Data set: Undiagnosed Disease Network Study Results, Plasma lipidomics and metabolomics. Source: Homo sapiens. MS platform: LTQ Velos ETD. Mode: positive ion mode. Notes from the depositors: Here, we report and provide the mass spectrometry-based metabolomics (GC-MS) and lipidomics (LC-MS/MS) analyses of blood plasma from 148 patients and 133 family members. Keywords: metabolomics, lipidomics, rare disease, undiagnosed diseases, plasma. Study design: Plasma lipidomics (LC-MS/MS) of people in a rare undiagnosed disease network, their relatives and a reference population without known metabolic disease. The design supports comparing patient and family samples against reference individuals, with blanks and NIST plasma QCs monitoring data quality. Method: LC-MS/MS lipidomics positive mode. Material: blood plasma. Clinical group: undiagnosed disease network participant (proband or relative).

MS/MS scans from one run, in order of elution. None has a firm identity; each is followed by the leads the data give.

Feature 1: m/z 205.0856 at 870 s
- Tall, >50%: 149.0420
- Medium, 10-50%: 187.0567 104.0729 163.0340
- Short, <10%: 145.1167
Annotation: Tentative composition C12H13O3+. A better scan would help confirm this. Some main peaks are unassigned, so the spectrum may be mixed.

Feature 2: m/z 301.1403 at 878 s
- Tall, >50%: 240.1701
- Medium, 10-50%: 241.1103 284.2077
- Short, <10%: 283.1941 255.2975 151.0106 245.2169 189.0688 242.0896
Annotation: Tentative composition C16H22NaO4+. A better scan would help confirm this.

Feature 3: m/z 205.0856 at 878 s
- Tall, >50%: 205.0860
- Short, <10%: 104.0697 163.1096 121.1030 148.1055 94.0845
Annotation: Tentative composition C12H13O3+. A better scan would help confirm this.

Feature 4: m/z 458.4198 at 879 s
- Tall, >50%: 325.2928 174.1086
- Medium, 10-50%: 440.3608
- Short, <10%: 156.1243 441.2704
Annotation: Composition C27H56NO4+; not identified further. A better scan would help confirm this. Some main peaks are unassigned, so the spectrum may be mixed.

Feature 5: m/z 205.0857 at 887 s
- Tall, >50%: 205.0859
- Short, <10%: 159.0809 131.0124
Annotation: Tentative composition C12H13O3+. A better scan would help confirm this.
Peaks: m/z 159.0809 C11H11O+; m/z 205.0859 precursor

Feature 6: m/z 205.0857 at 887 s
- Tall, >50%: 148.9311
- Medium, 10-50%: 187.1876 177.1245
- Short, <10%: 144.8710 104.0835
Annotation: Tentative composition C12H13O3+. A better scan would help confirm this. Some main peaks are unassigned, so the spectrum may be mixed.

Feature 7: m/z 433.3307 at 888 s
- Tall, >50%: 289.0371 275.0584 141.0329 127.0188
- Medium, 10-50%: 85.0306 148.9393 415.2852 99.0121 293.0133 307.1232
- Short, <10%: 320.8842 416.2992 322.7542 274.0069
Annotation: Tentative composition C27H45O4+. A better scan would help confirm this. Some main peaks are unassigned, so the spectrum may be mixed.

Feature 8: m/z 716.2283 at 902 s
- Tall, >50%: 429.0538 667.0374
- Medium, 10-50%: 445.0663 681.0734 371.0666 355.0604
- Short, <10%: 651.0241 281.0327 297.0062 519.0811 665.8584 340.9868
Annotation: Reads as siloxane background ion. A better scan would help confirm this.

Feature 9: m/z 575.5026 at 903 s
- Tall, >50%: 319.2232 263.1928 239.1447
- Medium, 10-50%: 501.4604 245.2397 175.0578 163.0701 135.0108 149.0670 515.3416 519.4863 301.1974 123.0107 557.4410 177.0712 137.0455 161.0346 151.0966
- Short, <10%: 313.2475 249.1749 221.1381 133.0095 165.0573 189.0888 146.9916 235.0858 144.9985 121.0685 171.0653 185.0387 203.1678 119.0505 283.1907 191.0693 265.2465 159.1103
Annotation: Tentative composition C37H67O4+. A better scan would help confirm this. Some main peaks are unassigned, so the spectrum may be mixed.

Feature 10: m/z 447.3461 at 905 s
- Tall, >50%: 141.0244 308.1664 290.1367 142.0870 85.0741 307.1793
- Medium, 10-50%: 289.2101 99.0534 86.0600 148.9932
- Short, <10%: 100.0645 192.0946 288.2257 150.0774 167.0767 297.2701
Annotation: Tentative composition C28H47O4+. A better scan would help confirm this. Some main peaks are unassigned, so the spectrum may be mixed.

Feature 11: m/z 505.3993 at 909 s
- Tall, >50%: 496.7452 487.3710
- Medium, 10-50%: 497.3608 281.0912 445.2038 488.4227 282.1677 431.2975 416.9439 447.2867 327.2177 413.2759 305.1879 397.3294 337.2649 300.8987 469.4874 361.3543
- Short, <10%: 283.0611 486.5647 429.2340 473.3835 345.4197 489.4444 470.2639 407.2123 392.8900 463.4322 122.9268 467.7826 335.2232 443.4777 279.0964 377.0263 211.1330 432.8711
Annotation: Tentative composition C30H53N2O4+. A better scan would help confirm this. Some main peaks are unassigned, so the spectrum may be mixed.

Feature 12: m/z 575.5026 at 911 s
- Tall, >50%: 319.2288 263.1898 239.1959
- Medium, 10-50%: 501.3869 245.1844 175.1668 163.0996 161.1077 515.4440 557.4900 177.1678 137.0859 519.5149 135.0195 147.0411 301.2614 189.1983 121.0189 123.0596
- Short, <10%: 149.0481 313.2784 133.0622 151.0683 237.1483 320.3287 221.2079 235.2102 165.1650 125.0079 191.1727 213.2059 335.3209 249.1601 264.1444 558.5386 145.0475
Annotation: Tentative composition C37H67O4+. A better scan would help confirm this. Some main peaks are unassigned, so the spectrum may be mixed.

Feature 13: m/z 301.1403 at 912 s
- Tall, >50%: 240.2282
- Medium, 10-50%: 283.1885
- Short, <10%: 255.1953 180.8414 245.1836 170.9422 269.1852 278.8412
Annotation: Composition C16H22NaO4+; not identified further. This ion alone may not settle the call.

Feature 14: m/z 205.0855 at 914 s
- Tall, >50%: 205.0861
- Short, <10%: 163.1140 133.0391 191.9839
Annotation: Tentative composition C12H13O3+.

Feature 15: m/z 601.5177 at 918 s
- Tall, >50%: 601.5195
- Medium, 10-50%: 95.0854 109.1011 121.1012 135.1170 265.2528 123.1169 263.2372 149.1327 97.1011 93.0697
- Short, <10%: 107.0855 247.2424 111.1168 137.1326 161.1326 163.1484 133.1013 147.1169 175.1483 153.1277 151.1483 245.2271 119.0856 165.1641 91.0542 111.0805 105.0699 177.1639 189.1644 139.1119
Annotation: C39H69O4+; most likely C39H70O5 as [M+H-H2O]+. No structure assigned.
Peaks: m/z 91.0542 C7H7+; m/z 93.0697 C7H9+; m/z 95.0854 C7H11+; m/z 97.1011 C7H13+; m/z 105.0699 C8H9+; m/z 107.0855 C8H11+; m/z 109.1011 C8H13+; m/z 111.0805 C7H11O+; m/z 111.1168 C8H15+; m/z 119.0856 C9H11+; m/z 121.1012 C9H13+; m/z 123.1169 C9H15+; m/z 133.1013 C10H13+; m/z 135.1170 C10H15+; m/z 137.1326 C10H17+; m/z 139.1119 C9H15O+; m/z 147.1169 C11H15+; m/z 149.1327 C11H17+; m/z 151.1483 C11H19+; m/z 153.1277 C10H17O+; m/z 161.1326 C12H17+; m/z 163.1484 C12H19+; m/z 165.1641 C12H21+; m/z 175.1483 C13H19+; m/z 177.1639 C13H21+; m/z 189.1644 C14H21+; m/z 245.2271 C18H29+; m/z 247.2424 C18H31+; m/z 263.2372 C18H31O+; m/z 265.2528 C18H33O+; m/z 601.5195 precursor
